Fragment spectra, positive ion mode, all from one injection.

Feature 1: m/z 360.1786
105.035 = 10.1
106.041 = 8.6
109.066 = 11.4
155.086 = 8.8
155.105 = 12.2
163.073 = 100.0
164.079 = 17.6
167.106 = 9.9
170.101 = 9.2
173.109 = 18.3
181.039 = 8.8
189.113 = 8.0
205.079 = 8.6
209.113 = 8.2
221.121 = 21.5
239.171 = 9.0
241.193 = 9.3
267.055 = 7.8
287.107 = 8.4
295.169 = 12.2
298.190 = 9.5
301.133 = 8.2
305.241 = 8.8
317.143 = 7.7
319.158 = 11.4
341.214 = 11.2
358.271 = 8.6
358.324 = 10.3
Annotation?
Best ion formula, uncertain: C20H26NO5+. A better scan would help confirm this. Much of the strong signal is not assigned to this ion. RT 4.7 min.

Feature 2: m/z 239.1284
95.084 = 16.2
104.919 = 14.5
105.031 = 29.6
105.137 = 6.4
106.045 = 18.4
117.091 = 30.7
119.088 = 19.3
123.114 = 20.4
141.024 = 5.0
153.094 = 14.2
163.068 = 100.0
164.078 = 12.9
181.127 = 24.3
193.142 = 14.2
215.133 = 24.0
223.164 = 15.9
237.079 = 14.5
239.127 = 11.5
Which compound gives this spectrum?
Best ion formula, uncertain: C13H19O4+. A better scan would help confirm this. Much of the strong signal is not assigned to this ion. RT 4.7 min.

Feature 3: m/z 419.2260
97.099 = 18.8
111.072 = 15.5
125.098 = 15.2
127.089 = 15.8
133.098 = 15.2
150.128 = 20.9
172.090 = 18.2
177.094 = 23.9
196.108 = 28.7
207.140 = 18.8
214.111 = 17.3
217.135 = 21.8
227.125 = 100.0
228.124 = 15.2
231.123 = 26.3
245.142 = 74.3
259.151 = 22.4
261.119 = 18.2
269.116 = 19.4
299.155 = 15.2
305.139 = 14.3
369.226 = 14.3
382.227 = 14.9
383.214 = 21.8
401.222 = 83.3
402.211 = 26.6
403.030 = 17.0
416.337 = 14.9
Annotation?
Best ion formula, uncertain: C20H35O9+. A better scan would help confirm this. Much of the strong signal is not assigned to this ion. RT 4.1 min.

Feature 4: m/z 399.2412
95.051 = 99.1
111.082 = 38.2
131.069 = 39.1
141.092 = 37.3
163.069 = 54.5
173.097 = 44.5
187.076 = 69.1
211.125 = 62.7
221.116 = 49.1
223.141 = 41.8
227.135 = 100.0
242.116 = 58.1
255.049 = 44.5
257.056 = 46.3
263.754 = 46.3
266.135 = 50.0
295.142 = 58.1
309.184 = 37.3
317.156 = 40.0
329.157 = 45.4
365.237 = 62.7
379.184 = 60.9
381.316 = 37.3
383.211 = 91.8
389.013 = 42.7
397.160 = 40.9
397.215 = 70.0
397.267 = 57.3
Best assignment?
By mass alone: 111.082 C7H11O+, 95.051 C6H7O+. RT 4.7 min.

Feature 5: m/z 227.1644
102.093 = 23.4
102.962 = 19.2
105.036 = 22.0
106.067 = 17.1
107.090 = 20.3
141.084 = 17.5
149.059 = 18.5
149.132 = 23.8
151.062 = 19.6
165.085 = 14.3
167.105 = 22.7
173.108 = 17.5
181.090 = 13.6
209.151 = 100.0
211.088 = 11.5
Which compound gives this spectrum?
Composition C13H23O3+; not identified further. A better scan would help confirm this. Much of the strong signal is not assigned to this ion. RT 4.2 min.

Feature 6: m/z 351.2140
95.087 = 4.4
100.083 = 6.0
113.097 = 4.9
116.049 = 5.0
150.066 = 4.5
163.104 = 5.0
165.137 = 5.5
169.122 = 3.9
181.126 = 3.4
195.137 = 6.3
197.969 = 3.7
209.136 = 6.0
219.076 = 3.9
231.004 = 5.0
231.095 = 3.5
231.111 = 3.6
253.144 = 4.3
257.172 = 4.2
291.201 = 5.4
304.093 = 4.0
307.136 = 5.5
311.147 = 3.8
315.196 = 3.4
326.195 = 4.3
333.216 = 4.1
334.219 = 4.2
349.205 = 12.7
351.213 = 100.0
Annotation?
Best ion formula, uncertain: C20H31O5+. A better scan would help confirm this. RT 4.5 min.

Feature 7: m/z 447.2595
97.099 = 13.7
137.095 = 6.4 <C9H13O+>
149.062 = 32.5 <C9H9O2+>
150.066 = 7.3
171.034 = 7.1
185.117 = 8.1 <C10H17O3+>
193.085 = 12.3 <C11H13O3+>
197.123 = 6.2
203.132 = 21.4
227.131 = 41.9
228.141 = 7.4
237.081 = 10.8
241.144 = 53.6 <C13H21O4+>
242.147 = 9.3
245.099 = 9.4 <C18H13O+>
245.134 = 20.2 <C19H17+>
254.126 = 11.1
257.165 = 6.1
259.159 = 14.4
260.161 = 7.1
341.099 = 8.6
389.172 = 6.2
411.239 = 48.7 <C22H35O7+ (loss of 2 H2O)>
412.233 = 8.2
429.247 = 100.0 <C22H37O8+ (loss of H2O)>
430.247 = 20.0
445.176 = 7.8
445.228 = 9.1
What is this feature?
Best ion formula, uncertain: C22H39O9+. RT 4.6 min.

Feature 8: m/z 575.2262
141.092 = 5.8 <C8H13O2+>
186.108 = 6.2
189.087 = 6.3 <C10H14NaO2+>
215.061 = 6.5
233.069 = 10.0
253.131 = 6.6 <C10H21O7+>
259.108 = 6.0 <C17H16NaO+>
260.075 = 6.0
261.064 = 6.7
261.107 = 54.0 <C13H18NaO4+>
262.126 = 10.3
264.196 = 7.7
277.230 = 6.0
335.167 = 10.2
336.190 = 7.7
337.039 = 8.4
337.103 = 100.0 <C18H18NaO5+>
338.104 = 12.9
353.086 = 6.0
365.042 = 6.7
365.138 = 73.3
366.135 = 16.3
366.155 = 13.3
376.178 = 7.3
379.101 = 6.3
461.232 = 5.9
572.415 = 6.2
573.298 = 7.9
Which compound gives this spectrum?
Ion C31H36NaO9+, likely [M+Na]+ of C31H36O9; structure open. A better scan would help confirm this. Estimated probability 0.73. RT 4.7 min.

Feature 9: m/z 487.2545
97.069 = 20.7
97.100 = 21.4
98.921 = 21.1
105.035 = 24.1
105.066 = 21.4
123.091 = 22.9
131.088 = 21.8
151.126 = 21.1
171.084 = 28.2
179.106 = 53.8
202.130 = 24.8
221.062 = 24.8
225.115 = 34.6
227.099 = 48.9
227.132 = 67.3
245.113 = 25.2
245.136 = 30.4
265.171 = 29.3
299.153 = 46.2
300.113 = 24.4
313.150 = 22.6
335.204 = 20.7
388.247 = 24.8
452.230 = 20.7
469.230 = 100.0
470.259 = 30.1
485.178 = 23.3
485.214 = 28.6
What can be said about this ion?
By mass alone: 97.100 C7H13+. RT 4.6 min.

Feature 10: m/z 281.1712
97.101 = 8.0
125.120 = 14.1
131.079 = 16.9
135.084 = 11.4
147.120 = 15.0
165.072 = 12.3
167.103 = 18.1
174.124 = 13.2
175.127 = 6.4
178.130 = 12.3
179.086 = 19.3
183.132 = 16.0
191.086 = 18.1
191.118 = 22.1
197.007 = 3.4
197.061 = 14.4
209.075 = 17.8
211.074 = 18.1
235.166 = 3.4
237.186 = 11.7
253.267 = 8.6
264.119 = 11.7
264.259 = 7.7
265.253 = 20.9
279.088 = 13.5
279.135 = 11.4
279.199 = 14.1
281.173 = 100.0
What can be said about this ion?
Neutral losses: CH2O2 to 235.166. By mass alone: 97.101 C7H13+. RT 4.5 min.

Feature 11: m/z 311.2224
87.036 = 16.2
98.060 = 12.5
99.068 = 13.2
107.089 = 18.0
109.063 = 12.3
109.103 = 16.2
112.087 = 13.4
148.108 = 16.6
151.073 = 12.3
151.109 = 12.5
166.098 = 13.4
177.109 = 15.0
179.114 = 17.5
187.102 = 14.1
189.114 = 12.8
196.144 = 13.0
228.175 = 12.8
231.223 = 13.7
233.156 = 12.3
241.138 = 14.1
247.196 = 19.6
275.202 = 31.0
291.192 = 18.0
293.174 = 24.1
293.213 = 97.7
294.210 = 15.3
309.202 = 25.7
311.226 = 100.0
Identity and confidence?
Neutral losses: H2O to 293.213, 2 H2O to 275.202. By mass alone: 109.103 C8H13+. RT 4.5 min.

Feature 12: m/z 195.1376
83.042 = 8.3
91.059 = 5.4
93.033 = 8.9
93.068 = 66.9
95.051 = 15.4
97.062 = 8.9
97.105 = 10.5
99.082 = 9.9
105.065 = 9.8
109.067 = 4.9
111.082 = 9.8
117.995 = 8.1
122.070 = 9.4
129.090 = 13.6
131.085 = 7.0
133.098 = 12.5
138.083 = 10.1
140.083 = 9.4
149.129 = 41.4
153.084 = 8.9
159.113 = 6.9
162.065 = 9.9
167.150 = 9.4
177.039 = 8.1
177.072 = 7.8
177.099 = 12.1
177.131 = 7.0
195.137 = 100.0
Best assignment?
Composition C12H19O2+; not identified further. RT 4.2 min.

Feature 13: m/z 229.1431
119.094 = 7.2
121.105 = 13.2
149.064 = 7.3
175.113 = 12.4 <C12H15O+ (loss of 3 H2O)>
193.135 = 10.5
194.128 = 13.2
205.987 = 5.6
209.152 = 5.2
211.132 = 100.0 <C12H19O3+ (loss of H2O)>
212.145 = 7.7
Best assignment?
Composition C12H21O4+; not identified further. A better scan would help confirm this. Estimated probability 0.96. RT 4.5 min.

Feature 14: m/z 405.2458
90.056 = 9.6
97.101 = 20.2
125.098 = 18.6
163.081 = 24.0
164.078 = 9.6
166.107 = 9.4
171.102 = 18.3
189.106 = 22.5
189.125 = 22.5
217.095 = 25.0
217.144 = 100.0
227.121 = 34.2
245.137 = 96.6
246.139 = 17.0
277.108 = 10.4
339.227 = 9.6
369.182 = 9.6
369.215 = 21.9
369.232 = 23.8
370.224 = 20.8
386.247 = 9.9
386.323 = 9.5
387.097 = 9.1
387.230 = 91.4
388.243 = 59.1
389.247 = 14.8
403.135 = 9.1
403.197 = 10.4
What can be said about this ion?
Composition C20H37O8+; not identified further. A better scan would help confirm this. RT 4.1 min.

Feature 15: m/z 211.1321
82.947 = 7.0
83.047 = 6.0
95.038 = 6.4
104.946 = 7.6
105.031 = 42.0
111.083 = 6.7
149.002 = 6.1
149.060 = 100.0 <C9H9O2+ (loss of C3H10O)>
150.065 = 34.4
169.116 = 6.0
175.114 = 6.0 <C12H15O+ (loss of 2 H2O)>
193.109 = 19.0
194.127 = 7.0
211.133 = 46.3 <C12H19O3+ precursor>
Annotation?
Composition C12H19O3+; not identified further. A better scan would help confirm this. Estimated probability 0.93. RT 4.5 min.

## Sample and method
Source: Homo sapiens
MS platform: maXis
Treatment: decomposition of donor body outdoors
Method: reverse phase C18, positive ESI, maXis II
Extract: 80% methanol
Material: skin swab
Clinical group: deceased
Data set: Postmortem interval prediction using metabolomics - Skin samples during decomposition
